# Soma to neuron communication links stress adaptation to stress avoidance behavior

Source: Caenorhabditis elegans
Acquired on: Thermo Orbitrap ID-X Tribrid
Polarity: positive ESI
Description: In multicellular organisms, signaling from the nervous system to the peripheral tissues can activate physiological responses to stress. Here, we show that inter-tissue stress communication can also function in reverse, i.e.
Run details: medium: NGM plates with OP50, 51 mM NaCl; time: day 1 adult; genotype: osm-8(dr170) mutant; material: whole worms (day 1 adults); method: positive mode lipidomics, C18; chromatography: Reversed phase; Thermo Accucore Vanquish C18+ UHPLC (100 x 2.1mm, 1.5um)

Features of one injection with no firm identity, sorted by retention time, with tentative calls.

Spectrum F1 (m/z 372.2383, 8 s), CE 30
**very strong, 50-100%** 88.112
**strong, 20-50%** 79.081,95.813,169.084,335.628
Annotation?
Best ion formula, uncertain: C19H34NO6+. Another ion of the same compound would help confirm this. The spectrum may be mixed.

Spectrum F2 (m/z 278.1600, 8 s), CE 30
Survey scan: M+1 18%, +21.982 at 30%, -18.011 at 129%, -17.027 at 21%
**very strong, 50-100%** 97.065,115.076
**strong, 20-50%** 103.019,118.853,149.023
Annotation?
Ion C12H24NO6+, likely [M+NH4]+ of C12H20O6; structure open. A better scan would help confirm this.
Peak assignments: 97.065 C6H9O+; 115.076 C6H11O2+; 149.023 C8H5O3+

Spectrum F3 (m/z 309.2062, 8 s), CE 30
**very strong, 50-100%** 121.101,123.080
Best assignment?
Best ion formula, uncertain: C18H29O4+. The spectrum may be mixed.
Peak assignments: 121.101 C9H13+; 123.080 C8H11O+

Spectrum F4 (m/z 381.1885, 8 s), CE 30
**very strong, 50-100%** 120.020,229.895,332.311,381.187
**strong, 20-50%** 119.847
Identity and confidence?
Best ion formula, uncertain: C18H30NaO7+. Another ion of the same compound would help confirm this. The spectrum may be mixed.

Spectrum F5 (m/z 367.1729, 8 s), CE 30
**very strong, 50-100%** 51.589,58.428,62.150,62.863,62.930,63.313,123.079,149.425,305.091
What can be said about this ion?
Ion formula C17H28NaO7+; adduct and structure open. Another ion of the same compound would help confirm this. Much of the strong signal is not assigned to this ion. The spectrum may be mixed.

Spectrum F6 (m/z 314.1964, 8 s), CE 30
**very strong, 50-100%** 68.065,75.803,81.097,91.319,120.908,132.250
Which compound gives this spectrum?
Best ion formula, uncertain: C16H28NO5+. Another ion of the same compound would help confirm this. Much of the strong signal is not assigned to this ion. The spectrum may be mixed.

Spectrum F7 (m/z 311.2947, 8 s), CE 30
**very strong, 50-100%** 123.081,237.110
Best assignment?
Ion formula C20H39O2+; adduct and structure open. A better scan would help confirm this. The spectrum may be mixed.

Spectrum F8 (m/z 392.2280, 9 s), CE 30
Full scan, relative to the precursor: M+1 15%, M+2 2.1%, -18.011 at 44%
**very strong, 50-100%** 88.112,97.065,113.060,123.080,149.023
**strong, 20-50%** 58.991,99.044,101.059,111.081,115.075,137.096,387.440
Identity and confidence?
Best ion formula, uncertain: C18H34NO8+.
Peak assignments: 97.065 C6H9O+; 99.044 C5H7O2+; 101.059 C5H9O2+; 111.081 C7H11O+; 113.060 C6H9O2+; 115.075 C6H11O2+; 123.080 C8H11O+; 137.096 C9H13O+; 149.023 C8H5O3+

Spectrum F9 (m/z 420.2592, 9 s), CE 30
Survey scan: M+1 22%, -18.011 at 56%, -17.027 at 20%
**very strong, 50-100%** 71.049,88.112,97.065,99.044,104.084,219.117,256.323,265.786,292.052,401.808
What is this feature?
Best ion formula, uncertain: C20H38NO8+. A better scan would help confirm this.
Peak assignments: 71.049 C4H7O+; 88.112 C5H14N+; 97.065 C6H9O+; 99.044 C5H7O2+; 219.117 C17H15+

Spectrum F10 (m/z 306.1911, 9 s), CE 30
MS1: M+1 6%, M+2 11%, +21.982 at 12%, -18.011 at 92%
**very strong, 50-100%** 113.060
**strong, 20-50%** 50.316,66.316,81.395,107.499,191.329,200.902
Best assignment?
Ion formula C14H28NO6+; adduct and structure open. A better scan would help confirm this. Much of the strong signal is not assigned to this ion.

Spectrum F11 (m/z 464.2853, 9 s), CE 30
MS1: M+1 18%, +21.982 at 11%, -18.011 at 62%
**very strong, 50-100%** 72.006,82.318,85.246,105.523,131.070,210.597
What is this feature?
Best ion formula, uncertain: C22H42NO9+. Another ion of the same compound would help confirm this. Much of the strong signal is not assigned to this ion.

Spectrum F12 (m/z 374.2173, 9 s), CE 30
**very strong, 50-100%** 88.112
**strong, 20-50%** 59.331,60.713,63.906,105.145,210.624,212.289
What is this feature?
Best ion formula, uncertain: C18H32NO7+. A better scan would help confirm this. Much of the strong signal is not assigned to this ion. The spectrum may be mixed.

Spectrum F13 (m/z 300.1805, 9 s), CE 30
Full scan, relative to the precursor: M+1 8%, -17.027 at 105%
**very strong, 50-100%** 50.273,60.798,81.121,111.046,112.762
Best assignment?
Best ion formula, uncertain: C15H26NO5+. A better scan would help confirm this. Much of the strong signal is not assigned to this ion.

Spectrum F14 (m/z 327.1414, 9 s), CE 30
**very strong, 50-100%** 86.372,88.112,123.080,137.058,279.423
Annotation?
Best ion formula, uncertain: C14H24NaO7+. Another ion of the same compound would help confirm this. Much of the strong signal is not assigned to this ion. The spectrum may be mixed.

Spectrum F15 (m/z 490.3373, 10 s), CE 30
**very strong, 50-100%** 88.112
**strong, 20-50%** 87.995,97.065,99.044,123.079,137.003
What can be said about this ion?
Fragments with one fitting formula: 99.044 C5H7O2+, 88.112 C5H14N+. The spectrum may be mixed.
